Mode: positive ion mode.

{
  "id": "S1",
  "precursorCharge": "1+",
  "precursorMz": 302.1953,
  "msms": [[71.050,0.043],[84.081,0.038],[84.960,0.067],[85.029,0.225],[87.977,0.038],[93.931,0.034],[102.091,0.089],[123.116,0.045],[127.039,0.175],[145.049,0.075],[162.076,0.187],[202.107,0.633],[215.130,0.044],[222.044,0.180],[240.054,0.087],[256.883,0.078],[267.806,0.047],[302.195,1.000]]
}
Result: [M+H]+ of C15H27NO5; best candidate, uncertain: CC1(C)CC(O)CC(C)(C)N1CCOC(=O)CCC(=O)O. A better scan would help confirm this. (p = 0.64). RT = 0.5 min.
Peaks:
- 71.050 C4H7O+
- 84.081 C5H10N+
- 85.029 C4H5O2+
- 102.091 C5H12NO+
- 123.116 C9H15+
- 127.039 C6H7O3+
- 145.049 C6H9O4+
- 162.076 C6H12NO4+
- 202.107 C9H16NO4+
- 302.195 precursor
Ranked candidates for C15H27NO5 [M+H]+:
- CC1(C)CC(O)CC(C)(C)N1CCOC(=O)CCC(=O)O: 0.64
- not listed: 0.36

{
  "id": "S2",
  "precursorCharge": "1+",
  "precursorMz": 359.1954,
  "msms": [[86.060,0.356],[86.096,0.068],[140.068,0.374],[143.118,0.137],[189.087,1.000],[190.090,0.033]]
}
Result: Fragments with one fitting formula: 143.118 C7H15N2O+, 86.096 C5H12N+, 86.060 C4H8NO+. RT = 0.5 min

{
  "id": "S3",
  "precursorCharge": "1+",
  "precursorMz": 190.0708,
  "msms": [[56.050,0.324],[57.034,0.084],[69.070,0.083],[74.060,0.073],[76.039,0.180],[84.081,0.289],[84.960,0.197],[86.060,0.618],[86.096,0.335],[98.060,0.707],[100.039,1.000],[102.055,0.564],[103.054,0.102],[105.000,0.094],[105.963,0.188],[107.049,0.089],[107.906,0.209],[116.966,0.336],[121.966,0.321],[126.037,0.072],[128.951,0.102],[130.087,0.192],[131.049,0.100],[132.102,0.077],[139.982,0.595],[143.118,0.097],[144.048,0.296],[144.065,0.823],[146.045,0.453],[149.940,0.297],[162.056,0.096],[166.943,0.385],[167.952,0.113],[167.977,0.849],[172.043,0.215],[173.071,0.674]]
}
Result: Ion C7H12NO5+, likely [M+H]+ of C7H11NO5; structure open. (p = 0.83). RT = 0.5 min.
Peaks:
- 56.050 C3H6N+
- 57.034 C3H5O+
- 69.070 C5H9+
- 74.060 C3H8NO+
- 76.039 C2H6NO2+
- 84.081 C5H10N+
- 86.060 C4H8NO+
- 98.060 C5H8NO+ (C2H4O4 lost)
- 100.039 C4H6NO2+ (C3H6O3 lost)
- 102.055 C4H8NO2+ (C3H4O3 lost)
- 144.065 C6H10NO3+ (CH2O2 lost)
- 146.045 C5H8NO4+ (C2H4O lost)
Ranked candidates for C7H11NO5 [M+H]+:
- 2-(3-oxopropylamino)butanedioic acid, O=CCCNC(CC(=O)O)C(=O)O: 0.26
- N-acetyl-dl-glutamic acid, CC(=O)NC(CCC(=O)O)C(=O)O: 0.05
- 2-(2-oxopropylamino)butanedioic acid, CC(=O)CNC(CC(=O)O)C(=O)O: 0.04
- not listed: 0.65

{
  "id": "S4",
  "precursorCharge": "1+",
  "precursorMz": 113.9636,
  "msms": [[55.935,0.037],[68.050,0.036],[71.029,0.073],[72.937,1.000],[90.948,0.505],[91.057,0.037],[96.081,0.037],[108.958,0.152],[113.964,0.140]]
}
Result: Likely iron adduct ion: FeC2H4NO+. (p = 0.97). RT = 0.6 min

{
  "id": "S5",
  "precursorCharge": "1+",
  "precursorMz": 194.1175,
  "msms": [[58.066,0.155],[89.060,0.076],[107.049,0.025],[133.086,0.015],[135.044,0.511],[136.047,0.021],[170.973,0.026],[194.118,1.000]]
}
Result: [M]+ of C11H16NO2; best candidate, uncertain: (4-carboxyphenyl)methyl-trimethylazanium, C[N+](C)(C)Cc1ccc(C(=O)O)cc1. (p = 0.56). RT = 0.6 min.
Peaks:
- 58.066 C3H8N+
- 107.049 C7H7O+ (C4H9NO lost)
- 135.044 C8H7O2+ (C3H9N lost)
- 194.118 precursor
Ranked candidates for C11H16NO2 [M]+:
- (4-carboxyphenyl)methyl-trimethylazanium, C[N+](C)(C)Cc1ccc(C(=O)O)cc1: 0.56
- (3-carboxyphenyl)methyl-trimethylazanium, C[N+](C)(C)Cc1cccc(C(=O)O)c1: 0.06
- not listed: 0.38

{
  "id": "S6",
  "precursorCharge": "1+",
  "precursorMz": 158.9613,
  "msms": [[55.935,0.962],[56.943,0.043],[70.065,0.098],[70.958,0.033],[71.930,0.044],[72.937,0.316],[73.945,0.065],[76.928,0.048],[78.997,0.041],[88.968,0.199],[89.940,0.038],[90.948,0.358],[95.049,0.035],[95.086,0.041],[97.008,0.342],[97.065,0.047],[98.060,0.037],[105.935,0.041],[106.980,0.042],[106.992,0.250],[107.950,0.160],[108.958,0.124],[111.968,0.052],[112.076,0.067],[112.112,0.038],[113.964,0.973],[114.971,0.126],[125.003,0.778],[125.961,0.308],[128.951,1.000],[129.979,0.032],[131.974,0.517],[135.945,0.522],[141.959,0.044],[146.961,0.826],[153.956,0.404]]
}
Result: Likely inorganic or metal-containing ion. (p = 0.80). RT = 0.6 min

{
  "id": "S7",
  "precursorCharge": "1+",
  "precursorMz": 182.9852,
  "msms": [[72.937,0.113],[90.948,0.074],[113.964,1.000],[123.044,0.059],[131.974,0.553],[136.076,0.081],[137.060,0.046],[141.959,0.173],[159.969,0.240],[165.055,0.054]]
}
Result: Likely inorganic or metal-containing ion. (p = 0.80). RT = 0.6 min

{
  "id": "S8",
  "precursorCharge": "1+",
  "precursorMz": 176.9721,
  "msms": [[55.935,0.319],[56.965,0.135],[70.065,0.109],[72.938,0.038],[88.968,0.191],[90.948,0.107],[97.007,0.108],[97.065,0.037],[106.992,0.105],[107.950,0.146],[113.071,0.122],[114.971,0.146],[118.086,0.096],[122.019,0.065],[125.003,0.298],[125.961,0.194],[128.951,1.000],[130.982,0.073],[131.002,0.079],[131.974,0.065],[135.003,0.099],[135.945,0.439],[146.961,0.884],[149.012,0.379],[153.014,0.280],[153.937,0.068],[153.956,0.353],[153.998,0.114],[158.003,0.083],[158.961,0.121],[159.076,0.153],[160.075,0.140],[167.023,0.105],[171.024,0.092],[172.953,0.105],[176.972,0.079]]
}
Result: Likely inorganic or metal-containing ion. (p = 0.80). RT = 0.6 min

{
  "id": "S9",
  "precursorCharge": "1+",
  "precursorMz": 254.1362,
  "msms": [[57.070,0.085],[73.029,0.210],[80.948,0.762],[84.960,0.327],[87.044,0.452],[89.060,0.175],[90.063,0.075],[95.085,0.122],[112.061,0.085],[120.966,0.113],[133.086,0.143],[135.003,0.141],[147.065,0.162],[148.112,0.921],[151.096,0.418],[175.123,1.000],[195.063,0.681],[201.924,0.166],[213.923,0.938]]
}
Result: Composition C11H21NNaO4+; not identified further. A better scan would help confirm this. RT = 0.6 min

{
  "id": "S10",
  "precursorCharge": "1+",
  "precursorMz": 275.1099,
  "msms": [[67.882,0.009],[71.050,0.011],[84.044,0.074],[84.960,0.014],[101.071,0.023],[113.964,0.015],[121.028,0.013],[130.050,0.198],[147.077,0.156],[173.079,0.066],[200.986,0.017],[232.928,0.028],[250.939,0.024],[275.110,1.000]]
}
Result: Fragments with one fitting formula: 147.077 C5H11N2O3+, 130.050 C5H8NO3+, 101.071 C4H9N2O+, 84.044 C4H6NO+, 71.050 C4H7O+. Commonly read as 84.044 (glutamate or glutamine fragment), though other structures fit. RT = 0.6 min

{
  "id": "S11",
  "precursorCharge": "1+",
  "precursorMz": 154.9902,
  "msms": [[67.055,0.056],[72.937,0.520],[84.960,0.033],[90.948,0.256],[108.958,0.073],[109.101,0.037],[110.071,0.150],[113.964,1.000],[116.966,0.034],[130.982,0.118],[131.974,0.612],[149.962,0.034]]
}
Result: Likely inorganic or metal-containing ion. (p = 0.80). RT = 0.6 min

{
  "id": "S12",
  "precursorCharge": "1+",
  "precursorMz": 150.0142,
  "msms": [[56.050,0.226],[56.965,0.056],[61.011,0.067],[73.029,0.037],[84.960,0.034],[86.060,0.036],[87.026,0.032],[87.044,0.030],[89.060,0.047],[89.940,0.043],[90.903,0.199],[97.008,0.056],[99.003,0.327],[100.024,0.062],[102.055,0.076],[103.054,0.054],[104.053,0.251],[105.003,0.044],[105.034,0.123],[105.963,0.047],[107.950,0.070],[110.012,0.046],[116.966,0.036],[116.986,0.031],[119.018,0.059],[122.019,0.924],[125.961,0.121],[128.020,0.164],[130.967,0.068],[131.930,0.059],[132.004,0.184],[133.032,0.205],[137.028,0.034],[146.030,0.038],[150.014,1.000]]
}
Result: Precursor loses H2O to 132.004, CO to 122.019. RT = 0.6 min

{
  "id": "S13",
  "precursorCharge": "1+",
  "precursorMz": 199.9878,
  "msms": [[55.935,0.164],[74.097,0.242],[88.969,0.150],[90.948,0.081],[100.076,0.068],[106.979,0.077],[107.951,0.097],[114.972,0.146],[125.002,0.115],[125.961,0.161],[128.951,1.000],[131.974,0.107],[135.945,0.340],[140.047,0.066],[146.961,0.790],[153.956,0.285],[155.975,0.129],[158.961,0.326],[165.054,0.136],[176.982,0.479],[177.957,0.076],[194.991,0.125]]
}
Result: Likely inorganic or metal-containing ion. (p = 0.80). RT = 0.6 min

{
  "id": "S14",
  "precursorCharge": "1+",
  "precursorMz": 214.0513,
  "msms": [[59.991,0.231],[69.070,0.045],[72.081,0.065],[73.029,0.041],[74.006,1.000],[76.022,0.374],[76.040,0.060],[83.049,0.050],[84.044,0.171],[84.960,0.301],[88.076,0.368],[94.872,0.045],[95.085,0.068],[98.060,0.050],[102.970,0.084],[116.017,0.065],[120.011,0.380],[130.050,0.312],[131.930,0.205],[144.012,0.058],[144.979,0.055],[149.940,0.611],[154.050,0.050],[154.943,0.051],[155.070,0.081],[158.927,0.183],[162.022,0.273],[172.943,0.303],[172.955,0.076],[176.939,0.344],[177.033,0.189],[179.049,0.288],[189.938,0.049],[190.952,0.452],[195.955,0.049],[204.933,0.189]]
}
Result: Fragments with one fitting formula: 130.050 C5H8NO3+, 98.060 C5H8NO+, 95.085 C7H11+, 88.076 C4H10NO+, 84.044 C4H6NO+, 76.040 C2H6NO2+. Commonly read as 84.044 (glutamate or glutamine fragment), though other structures fit. RT = 0.6 min

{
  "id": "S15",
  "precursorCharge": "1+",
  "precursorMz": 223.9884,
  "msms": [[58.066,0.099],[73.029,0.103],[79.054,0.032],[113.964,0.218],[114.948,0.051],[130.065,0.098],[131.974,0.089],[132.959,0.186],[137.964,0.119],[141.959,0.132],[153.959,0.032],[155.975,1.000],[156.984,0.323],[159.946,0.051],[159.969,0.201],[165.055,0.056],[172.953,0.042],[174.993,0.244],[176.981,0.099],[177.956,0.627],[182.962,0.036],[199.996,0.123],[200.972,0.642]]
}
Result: Likely inorganic or metal-containing ion. (p = 0.80). RT = 0.6 min

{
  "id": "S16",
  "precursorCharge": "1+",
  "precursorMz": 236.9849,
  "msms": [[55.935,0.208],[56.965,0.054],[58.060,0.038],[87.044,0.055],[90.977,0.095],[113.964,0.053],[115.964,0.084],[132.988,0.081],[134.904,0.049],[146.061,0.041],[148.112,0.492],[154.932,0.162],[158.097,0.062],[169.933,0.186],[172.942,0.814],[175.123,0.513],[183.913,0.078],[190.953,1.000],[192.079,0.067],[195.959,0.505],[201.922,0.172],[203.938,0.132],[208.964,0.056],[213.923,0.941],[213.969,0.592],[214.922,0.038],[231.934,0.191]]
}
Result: Likely inorganic or metal-containing ion. (p = 0.80). RT = 0.6 min
